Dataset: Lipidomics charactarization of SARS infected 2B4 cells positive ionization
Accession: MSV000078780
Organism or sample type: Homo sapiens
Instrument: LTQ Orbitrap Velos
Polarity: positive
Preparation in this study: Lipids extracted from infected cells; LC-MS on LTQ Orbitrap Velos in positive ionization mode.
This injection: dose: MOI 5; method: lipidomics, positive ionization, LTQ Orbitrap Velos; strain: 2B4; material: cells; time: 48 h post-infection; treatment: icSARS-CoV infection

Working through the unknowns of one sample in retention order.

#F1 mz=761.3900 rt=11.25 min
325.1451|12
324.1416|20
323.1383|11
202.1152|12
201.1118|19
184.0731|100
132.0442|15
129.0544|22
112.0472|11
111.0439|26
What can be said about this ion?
By mass alone: 129.0544 C6H9O3+, 111.0439 C6H7O2+.

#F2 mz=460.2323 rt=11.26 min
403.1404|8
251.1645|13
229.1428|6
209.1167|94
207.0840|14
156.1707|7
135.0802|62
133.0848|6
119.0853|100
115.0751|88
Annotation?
By mass alone: 135.0802 C9H11O+, 119.0853 C9H11+, 115.0751 C6H11O2+.

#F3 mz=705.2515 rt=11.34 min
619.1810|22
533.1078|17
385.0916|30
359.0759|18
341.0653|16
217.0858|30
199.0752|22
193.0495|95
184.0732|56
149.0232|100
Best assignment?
Candidate ion formulas, none certain: C38H41O13+ (98% of fragment height). Top candidate: [M+H]+ of C38H40O13. If C38H41O13+: main product ions: 619.1810 C33H31O12+, 533.1078 C28H21O11+, 385.0916 C20H17O8+, 359.0759 C18H15O8+, 341.0653 C18H13O7+, 217.0858 C13H13O3+, 199.0752 C13H11O2+, 193.0495 C10H9O4+, 149.0232 C8H5O3+.

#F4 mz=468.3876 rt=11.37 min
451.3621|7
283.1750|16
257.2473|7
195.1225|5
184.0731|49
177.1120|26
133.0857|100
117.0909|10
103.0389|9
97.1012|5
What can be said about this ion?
By mass alone: 133.0857 C6H13O3+, 117.0909 C6H13O2+, 103.0389 C4H7O3+, 97.1012 C7H13+. Often a marker: 133.0857 (polyethylene glycol unit); isomers are possible.

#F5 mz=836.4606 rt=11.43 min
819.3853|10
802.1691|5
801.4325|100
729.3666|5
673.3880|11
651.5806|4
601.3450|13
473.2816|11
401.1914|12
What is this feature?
Tentative composition C40H70NO17+. This scan alone may not settle the call.

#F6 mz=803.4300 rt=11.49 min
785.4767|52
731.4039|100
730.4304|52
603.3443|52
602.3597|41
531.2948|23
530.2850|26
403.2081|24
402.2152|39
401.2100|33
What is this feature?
Tentative composition C40H65O16+. The selected precursor is its M+2 isotope peak.

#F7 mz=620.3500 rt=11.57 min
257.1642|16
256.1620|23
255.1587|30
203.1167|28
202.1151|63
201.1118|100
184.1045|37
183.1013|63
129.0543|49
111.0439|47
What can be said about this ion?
By mass alone: 129.0543 C6H9O3+, 111.0439 C6H7O2+.

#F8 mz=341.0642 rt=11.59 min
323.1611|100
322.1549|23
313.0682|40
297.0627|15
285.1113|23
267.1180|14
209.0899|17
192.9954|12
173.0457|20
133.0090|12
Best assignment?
Composition C18H13O7+; not identified further. This scan alone may not settle the call. Much of the strong signal is not assigned to this ion.

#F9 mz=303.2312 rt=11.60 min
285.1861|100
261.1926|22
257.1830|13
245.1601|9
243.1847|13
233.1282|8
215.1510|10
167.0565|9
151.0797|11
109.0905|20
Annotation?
Composition C20H31O2+; not identified further. This scan alone may not settle the call. Much of the strong signal is not assigned to this ion.

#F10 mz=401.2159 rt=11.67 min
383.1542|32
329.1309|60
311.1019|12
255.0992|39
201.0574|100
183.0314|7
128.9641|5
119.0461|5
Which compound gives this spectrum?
Composition C20H33O8+; not identified further. This scan alone may not settle the call. Much of the strong signal is not assigned to this ion.

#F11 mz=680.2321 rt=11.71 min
663.2056|61 "C35H35O13+ (loss of NH3)"
577.1328|17 "C30H25O12+"
429.1168|15 "C22H21O9+"
385.0910|28 "C20H17O8+"
359.0751|10 "C18H15O8+"
341.0649|11 "C18H13O7+"
235.0961|12 "C13H15O4+"
199.0750|11 "C13H11O2+"
193.0493|100 "C10H9O4+"
149.0230|78 "C8H5O3+"
Best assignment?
C35H38NO13+; most likely C35H34O13 as [M+NH4]+. No structure assigned. Estimated probability 0.78.

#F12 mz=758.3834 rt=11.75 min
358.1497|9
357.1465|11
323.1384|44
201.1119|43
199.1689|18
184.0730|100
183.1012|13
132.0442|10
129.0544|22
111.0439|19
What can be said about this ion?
Candidate ion formulas, none certain: C39H56N3O12+ (100% of fragment height). By mass alone: 129.0544 C6H9O3+, 111.0439 C6H7O2+.

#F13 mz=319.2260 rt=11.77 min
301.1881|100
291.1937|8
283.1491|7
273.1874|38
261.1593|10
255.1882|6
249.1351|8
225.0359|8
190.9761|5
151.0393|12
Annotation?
Tentative composition C20H31O3+. Much of the strong signal is not assigned to this ion.

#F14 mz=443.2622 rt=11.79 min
443.2637|79 "precursor"
229.1433|43 "C12H21O4+"
215.1276|15 "C11H19O4+"
211.1326|50 "C12H19O3+"
179.1066|14 "C11H15O2+"
147.0651|20 "C6H11O4+"
141.0908|13 "C8H13O2+"
129.0545|83 "C6H9O3+"
111.0440|100 "C6H7O2+"
101.0597|28 "C5H9O2+"
Which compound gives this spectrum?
C23H39O8+; most likely C23H38O8 as [M+H]+. No structure assigned. Estimated probability 0.84.
Chance of each structure for C23H38O8 [M+H]+: CC1(C)COC(=O)CCCCC(=O)OCCCCCCOC(=O)CCCCC(=O)OC1 (15%); CC1(C)CCOC(=O)CCCCC(=O)OCC(C)(C)COC(=O)CCCCC(=O)OC1 (in silico) (11%); something else (74%)

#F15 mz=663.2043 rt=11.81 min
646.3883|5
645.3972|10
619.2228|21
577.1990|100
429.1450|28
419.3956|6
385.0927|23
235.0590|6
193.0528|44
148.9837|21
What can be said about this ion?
Tentative composition C35H35O13+. Another ion of the same compound would help confirm this. Much of the strong signal is not assigned to this ion.

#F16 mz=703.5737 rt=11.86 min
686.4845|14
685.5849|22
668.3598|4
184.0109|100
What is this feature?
Candidate ion formulas, none certain: C39H80N2O6P+ (44% of fragment height).

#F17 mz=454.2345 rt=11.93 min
227.0830|100 "C12H16ClO2+"
210.1851|12 "C13H24NO+"
209.1168|23 "C12H17O3+"
135.0802|11 "C9H11O+"
Which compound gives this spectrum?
Tentative composition C24H37ClNO5+. Estimated probability 0.77.

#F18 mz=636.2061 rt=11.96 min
619.1816|100 "C33H31O12+ (loss of NH3)"
533.1083|23 "C28H21O11+"
385.0918|21 "C20H17O8+"
359.0762|13 "C18H15O8+"
341.0654|10 "C18H13O7+"
261.1122|7 "C15H17O4+"
217.0860|10 "C13H13O3+"
199.0754|8 "C13H11O2+"
193.0496|75 "C10H9O4+"
149.0233|70 "C8H5O3+"
Identity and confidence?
C33H34NO12+; most likely C33H30O12 as [M+NH4]+. No structure assigned. Estimated probability 0.87.

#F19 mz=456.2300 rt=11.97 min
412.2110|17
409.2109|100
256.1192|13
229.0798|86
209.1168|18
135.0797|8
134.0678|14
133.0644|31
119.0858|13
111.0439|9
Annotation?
By mass alone: 119.0858 C9H11+, 111.0439 C6H7O2+.

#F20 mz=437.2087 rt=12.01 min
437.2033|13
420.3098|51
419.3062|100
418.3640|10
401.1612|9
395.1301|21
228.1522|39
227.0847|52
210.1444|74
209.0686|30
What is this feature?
Tentative composition C24H34ClO5+. Another ion of the same compound would help confirm this. Much of the strong signal is not assigned to this ion.

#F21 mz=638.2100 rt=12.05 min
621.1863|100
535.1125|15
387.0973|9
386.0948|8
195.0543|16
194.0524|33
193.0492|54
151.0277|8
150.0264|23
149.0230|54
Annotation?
Tentative composition C33H34NO12+. The selected precursor is its M+2 isotope peak.

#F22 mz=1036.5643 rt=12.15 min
1019.5463|4
1001.5513|100 "C50H83NO19+•"
929.4717|7
873.5261|12
801.4651|15 "C41H69O15+"
673.3753|11 "C34H57O13+"
601.3242|15
473.2571|8 "C20H41O12+"
401.2787|9
Best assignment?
Tentative composition C50H86NO21+. Another ion of the same compound would help confirm this. Estimated probability 0.67.

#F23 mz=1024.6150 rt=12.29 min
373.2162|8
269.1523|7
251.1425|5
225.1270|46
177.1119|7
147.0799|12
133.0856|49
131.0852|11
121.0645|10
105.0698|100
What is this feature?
By mass alone: 133.0856 C6H13O3+, 131.0852 C10H11+, 121.0645 C8H9O+, 105.0698 C8H9+. Often a marker: 133.0856 (polyethylene glycol unit); isomers are possible.

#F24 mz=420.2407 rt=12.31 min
420.2451|31 "precursor"
291.0892|62 "C12H19O6S+"
273.1846|24 "C18H25O2+"
217.1219|13 "C14H17O2+"
197.0474|24 "C6H13O5S+"
165.0908|18 "C10H13O2+"
153.0214|100 "C4H9O4S+"
135.0802|39 "C9H11O+"
121.0647|87 "C8H9O+"
108.9953|17 "C2H5O3S+"
Which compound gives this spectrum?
Tentatively entsufon, CC(C)(C)CC(C)(C)c1ccc(OCCOCCOCCS(=O)(=O)O)cc1 or a related isomer (C20H34O6S, [M+NH4]+). Estimated probability 0.52.
Chance of each structure for C20H34O6S [M+NH4]+: entsufon, CC(C)(C)CC(C)(C)c1ccc(OCCOCCOCCS(=O)(=O)O)cc1 (46%); something else (54%)

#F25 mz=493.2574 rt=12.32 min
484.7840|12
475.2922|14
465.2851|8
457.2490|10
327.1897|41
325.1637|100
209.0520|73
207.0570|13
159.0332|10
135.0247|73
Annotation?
Composition C30H37O6+; not identified further. This scan alone may not settle the call. Much of the strong signal is not assigned to this ion.

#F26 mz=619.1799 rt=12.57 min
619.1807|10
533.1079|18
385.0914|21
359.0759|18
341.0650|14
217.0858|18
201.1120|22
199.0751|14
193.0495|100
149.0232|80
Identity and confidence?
Candidate ion formulas, none certain: C33H31O12+ (94% of fragment height). Top candidate: [M+H]+ of C33H30O12. If C33H31O12+: fragments: 533.1079 C28H21O11+, 385.0914 C20H17O8+, 359.0759 C18H15O8+, 341.0650 C18H13O7+, 217.0858 C13H13O3+, 201.1120 C10H17O4+, 199.0751 C13H11O2+, 193.0495 C10H9O4+, 149.0232 C8H5O3+.

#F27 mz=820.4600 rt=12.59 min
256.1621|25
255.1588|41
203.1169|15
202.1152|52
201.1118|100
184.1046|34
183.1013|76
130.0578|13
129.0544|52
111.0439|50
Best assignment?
Tentative composition C40H68NO16+. The selected precursor is its M+2 isotope peak. Estimated probability 0.61.

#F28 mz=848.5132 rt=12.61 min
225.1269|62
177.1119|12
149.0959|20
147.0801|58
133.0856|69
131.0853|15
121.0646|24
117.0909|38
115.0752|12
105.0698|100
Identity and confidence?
By mass alone: 149.0959 C10H13O+, 133.0856 C6H13O3+, 131.0853 C10H11+, 121.0646 C8H9O+, 117.0909 C6H13O2+, 115.0752 C6H11O2+, 105.0698 C8H9+. Often a marker: 133.0856 (polyethylene glycol unit); isomers are possible.

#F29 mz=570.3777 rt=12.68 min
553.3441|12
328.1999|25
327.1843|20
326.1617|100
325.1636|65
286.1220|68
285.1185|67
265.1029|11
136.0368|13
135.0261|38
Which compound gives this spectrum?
Tentative composition C34H52NO6+. Another ion of the same compound would help confirm this.

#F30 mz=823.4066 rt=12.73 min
823.4078|100 "precursor"
677.3500|4 "C34H54NaO12+"
624.3066|4
623.3027|13
569.2558|8 "C26H42NaO12+"
477.2453|6 "C24H38NaO8+"
424.2017|2
423.1981|14 "C20H32NaO8+"
369.1511|7 "C16H26NaO8+"
183.1013|3 "C10H15O3+"
Which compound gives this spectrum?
Tentative composition C40H64NaO16+. Estimated probability 0.74.

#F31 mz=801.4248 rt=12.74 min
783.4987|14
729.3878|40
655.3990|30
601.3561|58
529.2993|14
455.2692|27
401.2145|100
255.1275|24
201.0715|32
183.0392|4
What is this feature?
Tentative composition C40H65O16+. This scan alone may not settle the call.

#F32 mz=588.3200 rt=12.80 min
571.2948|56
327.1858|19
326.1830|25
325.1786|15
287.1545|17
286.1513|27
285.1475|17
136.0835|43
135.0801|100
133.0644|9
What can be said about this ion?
Mass differences fit NH3 to 571.2948. By mass alone: 135.0801 C9H11O+.

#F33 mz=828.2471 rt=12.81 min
811.2230|17 "C43H39O16+ (loss of NH3)"
725.1479|10 "C38H29O15+"
577.1332|15 "C30H25O12+"
427.1377|7 "C23H23O8+"
385.0912|44 "C20H17O8+"
359.0756|24 "C18H15O8+"
341.0651|21 "C18H13O7+"
235.0963|11 "C13H15O4+"
193.0494|100 "C10H9O4+"
149.0231|44 "C8H5O3+"
What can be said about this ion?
C43H42NO16+; most likely C43H38O16 as [M+NH4]+. No structure assigned. Estimated probability 0.82.

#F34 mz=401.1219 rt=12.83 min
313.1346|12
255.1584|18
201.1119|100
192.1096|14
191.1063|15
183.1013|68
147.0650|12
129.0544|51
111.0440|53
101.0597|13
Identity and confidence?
By mass alone: 129.0544 C6H9O3+, 111.0440 C6H7O2+, 101.0597 C5H9O2+.
